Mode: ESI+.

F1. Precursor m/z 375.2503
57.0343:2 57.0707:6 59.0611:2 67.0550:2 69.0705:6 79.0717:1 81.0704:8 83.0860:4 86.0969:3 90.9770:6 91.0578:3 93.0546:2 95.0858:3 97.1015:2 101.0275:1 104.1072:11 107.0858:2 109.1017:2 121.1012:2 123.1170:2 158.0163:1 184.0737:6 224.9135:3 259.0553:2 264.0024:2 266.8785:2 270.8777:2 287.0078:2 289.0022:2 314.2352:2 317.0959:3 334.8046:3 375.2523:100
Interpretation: Small ions: 123.1170 C9H15+, 121.1012 C9H13+, 109.1017 C8H13+, 107.0858 C8H11+, 104.1072 C5H14NO+, 97.1015 C7H13+, 95.0858 C7H11+, 93.0546 C3H9O3+, 86.0969 C5H12N+, 83.0860 C6H11+, 81.0704 C6H9+, 69.0705 C5H9+, 67.0550 C5H7+, 59.0611 C2H7N2+, 57.0707 C4H9+, 57.0343 C3H5O+. Commonly read as 104.1072 (choline), though other structures fit. Eluted at 1109 s.

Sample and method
Organism: Bathymodiolus azoricus
Instrument: Q Exactive
Study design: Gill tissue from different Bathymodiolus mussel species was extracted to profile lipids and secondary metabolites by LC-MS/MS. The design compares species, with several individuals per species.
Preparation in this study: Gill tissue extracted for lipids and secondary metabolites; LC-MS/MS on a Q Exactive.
Material: gill tissue
Dataset: Bathymodiolus comp
